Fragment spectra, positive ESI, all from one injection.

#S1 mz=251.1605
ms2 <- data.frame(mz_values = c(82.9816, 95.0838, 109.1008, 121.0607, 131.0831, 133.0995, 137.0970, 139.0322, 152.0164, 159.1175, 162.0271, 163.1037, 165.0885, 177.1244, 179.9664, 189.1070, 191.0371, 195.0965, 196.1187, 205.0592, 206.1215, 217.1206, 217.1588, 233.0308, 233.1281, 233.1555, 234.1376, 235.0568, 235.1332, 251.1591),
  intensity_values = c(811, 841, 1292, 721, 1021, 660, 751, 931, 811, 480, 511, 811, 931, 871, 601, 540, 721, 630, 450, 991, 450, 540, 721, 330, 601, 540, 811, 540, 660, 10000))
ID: Best ion formula, uncertain: C10H23N2O5+. Another ion of the same compound would help confirm this. It comes off at 202 s.

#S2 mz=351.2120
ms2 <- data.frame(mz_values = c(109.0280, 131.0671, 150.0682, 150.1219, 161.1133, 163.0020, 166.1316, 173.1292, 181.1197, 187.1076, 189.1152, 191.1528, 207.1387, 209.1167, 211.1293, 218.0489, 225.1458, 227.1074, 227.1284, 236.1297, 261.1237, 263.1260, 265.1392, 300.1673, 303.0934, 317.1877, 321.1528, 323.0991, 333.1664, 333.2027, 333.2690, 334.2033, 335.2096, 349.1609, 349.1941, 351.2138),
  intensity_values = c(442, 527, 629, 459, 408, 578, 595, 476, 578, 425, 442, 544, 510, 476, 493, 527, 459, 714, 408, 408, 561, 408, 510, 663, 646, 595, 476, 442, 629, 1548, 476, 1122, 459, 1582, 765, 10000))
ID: Best ion formula, uncertain: C20H31O5+. A better scan would help confirm this. It comes off at 203 s.

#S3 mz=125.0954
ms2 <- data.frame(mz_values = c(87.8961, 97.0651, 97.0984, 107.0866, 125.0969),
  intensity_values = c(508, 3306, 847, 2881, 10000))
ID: Ion C8H13O+, likely [M+H]+ of C8H12O; structure open. Confidence 0.83. It comes off at 203 s.
Ranked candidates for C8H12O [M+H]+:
  0.17 2-ethyl-3-methylcyclopent-2-en-1-one, CCC1=C(C)CCC1=O
  0.08 2,4,5,6,7,7a-hexahydro-1-benzofuran, C1=C2CCCCC2OC1
  0.04 6-ethylbicyclo[3.1.0]hexan-2-one, CCC1C2CCC(=O)C12
  0.71 not listed
Peak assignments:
  125.0969 = C8H13O+ precursor
  107.0866 = C8H11+ (loss of H2O)
  97.0651 = C6H9O+ (loss of C2H4)

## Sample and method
Species named by the depositors: Homo sapiens
Acquired on: maXis
Preparation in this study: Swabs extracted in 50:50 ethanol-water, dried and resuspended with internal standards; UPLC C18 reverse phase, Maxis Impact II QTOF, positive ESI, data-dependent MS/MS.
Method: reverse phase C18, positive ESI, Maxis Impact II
Dataset: Lululemon clothes study
Keywords: clothes, beauty
